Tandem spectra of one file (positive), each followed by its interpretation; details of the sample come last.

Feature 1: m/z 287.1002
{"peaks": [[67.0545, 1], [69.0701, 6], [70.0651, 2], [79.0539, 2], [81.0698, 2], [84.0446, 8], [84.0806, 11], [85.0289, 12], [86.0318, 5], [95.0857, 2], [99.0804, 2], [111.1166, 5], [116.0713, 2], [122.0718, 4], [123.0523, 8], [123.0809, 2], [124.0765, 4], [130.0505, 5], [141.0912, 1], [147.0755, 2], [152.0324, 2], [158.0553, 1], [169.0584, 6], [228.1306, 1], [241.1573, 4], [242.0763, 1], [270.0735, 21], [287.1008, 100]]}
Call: Low-mass fragments fit 141.0912 C8H13O2+, 123.0809 C8H11O+, 122.0718 C6H8N3+, 99.0804 C6H11O+, 95.0857 C7H11+, 85.0289 C4H5O2+, 84.0806 C5H10N+, 84.0446 C4H6NO+, 81.0698 C6H9+, 79.0539 C6H7+, 70.0651 C4H8N+, 69.0701 C5H9+, 67.0545 C5H7+. Commonly read as 84.0806 (lysine or pipecolate immonium), 84.0446 (glutamate or glutamine fragment), though other structures fit. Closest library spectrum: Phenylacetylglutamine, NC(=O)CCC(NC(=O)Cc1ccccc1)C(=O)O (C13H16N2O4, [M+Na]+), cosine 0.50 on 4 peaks; too weak to name it. Eluted at 279 s.

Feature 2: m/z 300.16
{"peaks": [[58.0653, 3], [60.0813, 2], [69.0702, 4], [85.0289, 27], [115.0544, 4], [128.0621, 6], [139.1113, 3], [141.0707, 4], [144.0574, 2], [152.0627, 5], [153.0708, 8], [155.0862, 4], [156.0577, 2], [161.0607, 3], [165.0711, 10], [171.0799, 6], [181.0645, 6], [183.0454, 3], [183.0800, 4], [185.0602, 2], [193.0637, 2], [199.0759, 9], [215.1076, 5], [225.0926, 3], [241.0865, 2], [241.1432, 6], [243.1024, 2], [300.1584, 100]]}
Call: Low-mass fragments fit 115.0544 C9H7+, 85.0289 C4H5O2+, 69.0702 C5H9+, 60.0813 C3H10N+, 58.0653 C3H8N+. Commonly read as 85.0289 (the acylcarnitine marker), though other structures fit. Eluted at 279 s.

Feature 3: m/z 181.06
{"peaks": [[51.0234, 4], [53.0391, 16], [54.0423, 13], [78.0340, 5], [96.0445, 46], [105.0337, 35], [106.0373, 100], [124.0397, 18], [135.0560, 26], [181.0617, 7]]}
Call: Low-mass fragments fit 124.0397 C6H6NO2+, 96.0445 C5H6NO+. Eluted at 279 s.

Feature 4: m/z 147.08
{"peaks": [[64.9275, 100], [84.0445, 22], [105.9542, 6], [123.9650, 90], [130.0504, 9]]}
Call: Not annotated. Eluted at 279 s.

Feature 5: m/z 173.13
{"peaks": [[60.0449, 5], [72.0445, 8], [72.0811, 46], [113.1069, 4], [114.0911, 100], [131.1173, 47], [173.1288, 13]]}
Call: Low-mass fragments fit 114.0911 C6H12NO+, 72.0811 C4H10N+, 72.0445 C3H6NO+. Eluted at 280 s.

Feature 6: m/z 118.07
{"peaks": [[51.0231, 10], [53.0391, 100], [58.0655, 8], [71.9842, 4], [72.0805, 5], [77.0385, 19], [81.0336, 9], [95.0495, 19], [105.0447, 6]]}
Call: Low-mass fragments fit 58.0655 C3H8N+. Eluted at 280 s.

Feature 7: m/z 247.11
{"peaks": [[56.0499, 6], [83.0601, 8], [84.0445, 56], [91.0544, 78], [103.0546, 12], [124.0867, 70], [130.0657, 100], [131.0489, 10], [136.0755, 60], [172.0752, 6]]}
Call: Low-mass fragments fit 131.0489 C9H7O+, 130.0657 C9H8N+, 103.0546 C8H7+, 91.0544 C7H7+, 84.0445 C4H6NO+, 83.0601 C4H7N2+, 56.0499 C3H6N+. Commonly read as 130.0657 (indole methylene), 91.0544 (benzyl or tropylium), 84.0445 (glutamate or glutamine fragment), though other structures fit. Eluted at 281 s.

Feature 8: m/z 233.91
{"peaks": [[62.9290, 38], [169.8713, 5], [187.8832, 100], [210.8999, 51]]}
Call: Likely inorganic or metal-containing ion. (p = 0.80). Eluted at 281 s.

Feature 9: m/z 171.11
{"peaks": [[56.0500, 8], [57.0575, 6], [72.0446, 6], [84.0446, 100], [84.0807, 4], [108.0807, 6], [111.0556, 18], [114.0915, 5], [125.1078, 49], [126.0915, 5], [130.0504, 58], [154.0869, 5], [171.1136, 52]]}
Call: Low-mass fragments fit 111.0556 C5H7N2O+. Eluted at 281 s.

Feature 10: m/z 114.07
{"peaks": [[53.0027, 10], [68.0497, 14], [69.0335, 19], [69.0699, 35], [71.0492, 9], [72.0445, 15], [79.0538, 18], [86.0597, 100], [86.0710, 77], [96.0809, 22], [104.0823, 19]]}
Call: No confident match or formula. Eluted at 282 s.

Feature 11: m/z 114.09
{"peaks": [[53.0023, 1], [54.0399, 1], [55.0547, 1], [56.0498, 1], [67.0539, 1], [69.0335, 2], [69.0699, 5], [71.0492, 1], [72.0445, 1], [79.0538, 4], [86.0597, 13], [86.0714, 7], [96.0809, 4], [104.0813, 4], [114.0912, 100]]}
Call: Low-mass fragments fit 96.0809 C6H10N+, 86.0714 C3H8N3+, 86.0597 C4H8NO+, 72.0445 C3H6NO+, 71.0492 C4H7O+, 69.0699 C5H9+, 69.0335 C4H5O+, 67.0539 C5H7+, 56.0498 C3H6N+, 55.0547 C4H7+. Eluted at 282 s.

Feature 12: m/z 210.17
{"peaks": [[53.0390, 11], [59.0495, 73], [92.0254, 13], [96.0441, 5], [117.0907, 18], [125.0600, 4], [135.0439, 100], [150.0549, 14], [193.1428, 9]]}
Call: No confident match or formula. Eluted at 282 s.

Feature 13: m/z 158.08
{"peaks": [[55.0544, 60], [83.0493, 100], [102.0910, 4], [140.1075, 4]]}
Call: Low-mass fragments fit 83.0493 C5H7O+, 55.0544 C4H7+. Eluted at 282 s.

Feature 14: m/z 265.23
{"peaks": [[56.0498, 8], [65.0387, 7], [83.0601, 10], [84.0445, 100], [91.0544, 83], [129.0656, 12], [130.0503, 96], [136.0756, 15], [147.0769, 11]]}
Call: Low-mass fragments fit 65.0387 C5H5+, 56.0498 C3H6N+. Eluted at 284 s.

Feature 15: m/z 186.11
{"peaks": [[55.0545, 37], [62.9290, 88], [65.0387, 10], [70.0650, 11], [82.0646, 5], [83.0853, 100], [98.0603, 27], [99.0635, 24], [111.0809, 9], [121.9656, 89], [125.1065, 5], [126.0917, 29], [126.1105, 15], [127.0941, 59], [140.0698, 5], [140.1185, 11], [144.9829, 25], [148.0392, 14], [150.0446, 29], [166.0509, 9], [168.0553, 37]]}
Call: Low-mass fragments fit 140.1185 C7H14N3+. Eluted at 285 s.

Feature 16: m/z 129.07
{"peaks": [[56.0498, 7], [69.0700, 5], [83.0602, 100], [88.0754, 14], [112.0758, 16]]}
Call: Not annotated. Eluted at 285 s.

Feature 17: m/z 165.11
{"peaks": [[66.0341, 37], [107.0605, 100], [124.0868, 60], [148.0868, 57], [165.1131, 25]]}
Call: Unassigned. Eluted at 285 s.

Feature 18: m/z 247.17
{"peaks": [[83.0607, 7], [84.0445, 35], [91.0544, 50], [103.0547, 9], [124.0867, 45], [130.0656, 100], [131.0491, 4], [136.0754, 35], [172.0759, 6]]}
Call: Low-mass fragments fit 103.0547 C8H7+, 91.0544 C7H7+, 83.0607 C4H7N2+. Commonly read as 91.0544 (benzyl or tropylium), though other structures fit. Eluted at 286 s.

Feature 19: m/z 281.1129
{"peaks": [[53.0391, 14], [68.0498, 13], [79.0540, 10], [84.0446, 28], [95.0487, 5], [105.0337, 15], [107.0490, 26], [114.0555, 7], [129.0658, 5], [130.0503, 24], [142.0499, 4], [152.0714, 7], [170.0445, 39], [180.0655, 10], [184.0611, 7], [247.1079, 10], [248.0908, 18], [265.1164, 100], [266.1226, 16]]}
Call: Low-mass fragments fit 130.0503 C5H8NO3+, 114.0555 C5H8NO2+, 107.0490 C7H7O+, 84.0446 C4H6NO+, 79.0540 C6H7+, 68.0498 C4H6N+, 53.0391 C4H5+. Commonly read as 84.0446 (glutamate or glutamine fragment), though other structures fit. Eluted at 286 s.

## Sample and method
Organism: Homo sapiens
Acquired on: Q Exactive
This injection: smoking: NonSmoker; material: urine; extract: chloroform/methanol/water (1:3:1); clinical group: resistant hypertension patients; method: pHILIC, Q Exactive, positive mode MS/MS
Title: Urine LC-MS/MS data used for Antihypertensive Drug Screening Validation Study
